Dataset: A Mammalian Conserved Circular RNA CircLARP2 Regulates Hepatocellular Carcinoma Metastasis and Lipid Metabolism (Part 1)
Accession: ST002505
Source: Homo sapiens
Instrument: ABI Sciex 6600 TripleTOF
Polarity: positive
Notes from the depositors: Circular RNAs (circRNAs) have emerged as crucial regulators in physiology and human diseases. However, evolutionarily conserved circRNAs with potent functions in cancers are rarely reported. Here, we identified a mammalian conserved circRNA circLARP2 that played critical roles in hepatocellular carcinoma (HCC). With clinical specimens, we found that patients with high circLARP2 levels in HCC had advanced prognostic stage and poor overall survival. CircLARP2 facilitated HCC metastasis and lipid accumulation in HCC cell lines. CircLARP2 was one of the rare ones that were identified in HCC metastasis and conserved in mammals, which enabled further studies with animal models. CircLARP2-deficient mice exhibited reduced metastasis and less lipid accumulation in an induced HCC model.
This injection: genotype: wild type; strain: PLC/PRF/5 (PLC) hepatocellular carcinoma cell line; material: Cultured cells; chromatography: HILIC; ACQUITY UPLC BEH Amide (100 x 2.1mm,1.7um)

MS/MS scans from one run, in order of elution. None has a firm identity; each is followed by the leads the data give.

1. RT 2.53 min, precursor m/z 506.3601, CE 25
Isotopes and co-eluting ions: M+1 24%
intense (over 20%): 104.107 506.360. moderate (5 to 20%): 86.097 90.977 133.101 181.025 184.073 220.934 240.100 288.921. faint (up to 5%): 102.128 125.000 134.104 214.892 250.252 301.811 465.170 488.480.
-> Ion C26H53NO6P+, likely [M+H]+ of C26H52NO6P; structure open. Class: Glycerophospholipids.
Assigned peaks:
- 86.097 C5H12N+
- 102.128 C6H16N+
- 104.107 C5H14NO+
- 125.000 C2H6O4P+
- 133.101 C10H13+
- 181.025 C5H10O5P+
- 184.073 C5H15NO4P+
- 240.100 C8H19NO5P+
- 250.252 C17H32N+
- 506.360 precursor

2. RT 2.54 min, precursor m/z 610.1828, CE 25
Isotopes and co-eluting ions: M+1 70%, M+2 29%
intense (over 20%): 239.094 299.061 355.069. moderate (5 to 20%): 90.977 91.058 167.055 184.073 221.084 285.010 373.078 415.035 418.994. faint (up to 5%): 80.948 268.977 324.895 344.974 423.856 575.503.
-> Likely siloxane background ion.

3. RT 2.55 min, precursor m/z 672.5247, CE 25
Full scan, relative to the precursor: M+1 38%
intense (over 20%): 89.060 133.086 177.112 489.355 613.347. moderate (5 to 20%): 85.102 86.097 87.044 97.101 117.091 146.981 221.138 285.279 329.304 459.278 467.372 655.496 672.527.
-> Ion C34H74NO11+, likely [M+NH4]+ of C34H70O11; structure open. Class: Organooxygen compounds.
Assigned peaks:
- 85.102 C6H13+
- 87.044 C4H7O2+
- 89.060 C4H9O2+
- 97.101 C7H13+
- 117.091 C6H13O2+
- 133.086 C6H13O3+
- 177.112 C8H17O4+
- 221.138 C10H21O5+
- 285.279 C18H37O2+
- 672.527 precursor
Possible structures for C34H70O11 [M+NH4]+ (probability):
- CCCCCCCCCCCCCCOCCOCCOCCOCCOCCOCCOCCOCCOCCOCCO 0.44
- none of these 0.56

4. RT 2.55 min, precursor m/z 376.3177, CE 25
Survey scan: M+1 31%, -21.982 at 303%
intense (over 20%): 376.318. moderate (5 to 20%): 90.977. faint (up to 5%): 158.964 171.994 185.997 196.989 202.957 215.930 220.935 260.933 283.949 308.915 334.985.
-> Composition C22H43NNaO2+; not identified further. Another ion of the same compound would help confirm this.

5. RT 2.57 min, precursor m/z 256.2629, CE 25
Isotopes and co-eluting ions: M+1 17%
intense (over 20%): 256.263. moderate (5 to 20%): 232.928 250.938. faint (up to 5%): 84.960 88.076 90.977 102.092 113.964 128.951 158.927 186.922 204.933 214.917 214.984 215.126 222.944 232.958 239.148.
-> Composition C16H34NO+; not identified further. A better scan would help confirm this.

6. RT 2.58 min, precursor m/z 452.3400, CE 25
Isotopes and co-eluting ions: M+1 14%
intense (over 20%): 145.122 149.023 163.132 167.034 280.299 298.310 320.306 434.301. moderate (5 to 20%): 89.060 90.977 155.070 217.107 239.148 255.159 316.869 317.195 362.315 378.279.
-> Low-mass fragments fit 163.132 C8H19O3+, 149.023 C8H5O3+, 145.122 C8H17O2+, 89.060 C4H9O2+. Often a marker: 149.023 (phthalate), 89.060 (polyethylene glycol unit); isomers are possible.

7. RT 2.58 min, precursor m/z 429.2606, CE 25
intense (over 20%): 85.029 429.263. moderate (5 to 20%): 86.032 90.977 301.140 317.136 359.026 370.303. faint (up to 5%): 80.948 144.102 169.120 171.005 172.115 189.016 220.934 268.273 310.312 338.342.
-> Ion C24H38NaO5+, likely [M+Na]+ of C24H38O5; structure open. Another ion of the same compound would help confirm this. The spectrum may be mixed.
Assigned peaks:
- 85.029 C4H5O2+
- 169.120 C8H18NaO2+
- 189.016 C8H6NaO4+
- 301.140 C16H22NaO4+
- 317.136 C16H22NaO5+
- 429.263 precursor

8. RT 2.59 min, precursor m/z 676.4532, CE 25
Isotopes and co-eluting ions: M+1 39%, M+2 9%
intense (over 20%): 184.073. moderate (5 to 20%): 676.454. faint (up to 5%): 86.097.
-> Ion C35H67NO9P+, likely [M+H]+ of C35H66NO9P; structure open. Class: Glycerophospholipids.
Assigned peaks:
- 184.073 C5H15NO4P+
- 676.454 precursor

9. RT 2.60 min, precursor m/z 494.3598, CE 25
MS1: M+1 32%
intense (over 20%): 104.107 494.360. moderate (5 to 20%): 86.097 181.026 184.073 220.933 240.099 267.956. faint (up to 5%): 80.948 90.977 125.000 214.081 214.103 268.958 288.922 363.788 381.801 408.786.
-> Tentative composition C25H53NO6P+. The call may need more than this one scan.
Assigned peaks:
- 86.097 C5H12N+
- 104.107 C5H14NO+
- 125.000 C2H6O4P+
- 181.026 C5H10O5P+
- 184.073 C5H15NO4P+
- 240.099 C8H19NO5P+
- 494.360 precursor

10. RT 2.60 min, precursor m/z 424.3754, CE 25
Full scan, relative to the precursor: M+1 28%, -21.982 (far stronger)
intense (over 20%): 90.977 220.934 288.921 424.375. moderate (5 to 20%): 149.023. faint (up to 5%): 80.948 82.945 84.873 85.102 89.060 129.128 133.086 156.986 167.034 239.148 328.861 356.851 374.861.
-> Composition C24H51NNaO3+; not identified further. Another ion of the same compound would help confirm this.

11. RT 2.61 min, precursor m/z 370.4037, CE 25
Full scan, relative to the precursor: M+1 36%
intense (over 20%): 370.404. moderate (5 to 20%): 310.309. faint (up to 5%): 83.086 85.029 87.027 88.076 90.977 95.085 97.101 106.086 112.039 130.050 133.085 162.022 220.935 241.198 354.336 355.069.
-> Low-mass fragments fit 130.050 C5H8NO3+, 112.039 C5H6NO2+, 106.086 C4H12NO2+, 97.101 C7H13+, 95.085 C7H11+, 88.076 C4H10NO+, 85.029 C4H5O2+, 83.086 C6H11+.

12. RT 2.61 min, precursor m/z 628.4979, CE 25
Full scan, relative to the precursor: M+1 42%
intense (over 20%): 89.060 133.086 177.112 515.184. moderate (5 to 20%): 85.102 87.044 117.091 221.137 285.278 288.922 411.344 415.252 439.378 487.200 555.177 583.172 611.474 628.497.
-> Tentatively CCCCCCCCCCCCCCOCCOCCOCCOCCOCCOCCOCCOCCOCCO or a related isomer (C32H66O10, [M+NH4]+). Class: Organooxygen compounds.
Assigned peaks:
- 85.102 C6H13+
- 87.044 C4H7O2+
- 89.060 C4H9O2+
- 117.091 C6H13O2+
- 133.086 C6H13O3+
- 177.112 C8H17O4+
- 285.278 C18H37O2+
- 611.474 C32H67O10+ (NH3 lost)
- 628.497 precursor
Possible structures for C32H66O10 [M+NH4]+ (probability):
- CCCCCCCCCCCCCCOCCOCCOCCOCCOCCOCCOCCOCCOCCO 0.40
- none of these 0.60

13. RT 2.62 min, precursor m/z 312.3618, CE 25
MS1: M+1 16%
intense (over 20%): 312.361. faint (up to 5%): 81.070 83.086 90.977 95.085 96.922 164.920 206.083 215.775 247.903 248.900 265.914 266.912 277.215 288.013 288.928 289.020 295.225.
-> Low-mass fragments fit 95.085 C7H11+, 83.086 C6H11+, 81.070 C6H9+.

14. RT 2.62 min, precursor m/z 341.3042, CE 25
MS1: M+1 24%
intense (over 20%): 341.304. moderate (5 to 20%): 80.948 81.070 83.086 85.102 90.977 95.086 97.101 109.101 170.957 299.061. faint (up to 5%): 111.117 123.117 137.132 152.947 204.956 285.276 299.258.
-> Losses from the precursor: C3H6 to 299.258. Low-mass fragments fit 137.132 C10H17+, 123.117 C9H15+, 111.117 C8H15+, 109.101 C8H13+, 97.101 C7H13+, 95.086 C7H11+, 85.102 C6H13+, 83.086 C6H11+, 81.070 C6H9+.

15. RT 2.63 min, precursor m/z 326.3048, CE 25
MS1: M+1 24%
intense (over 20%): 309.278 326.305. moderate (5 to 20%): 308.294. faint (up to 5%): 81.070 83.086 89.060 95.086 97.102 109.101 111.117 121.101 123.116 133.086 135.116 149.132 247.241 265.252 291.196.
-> Tentatively the lipid NAE 18:1 (C20H39NO2, [M+H]+).
Assigned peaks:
- 81.070 C6H9+
- 83.086 C6H11+
- 95.086 C7H11+
- 97.102 C7H13+
- 109.101 C8H13+
- 111.117 C8H15+
- 121.101 C9H13+
- 123.116 C9H15+
- 135.116 C10H15+
- 149.132 C11H17+
- 265.252 C18H33O+ (C2H7NO lost)
- 308.294 C20H38NO+ (H2O lost)
- 309.278 C20H37O2+ (NH3 lost)
- 326.305 precursor
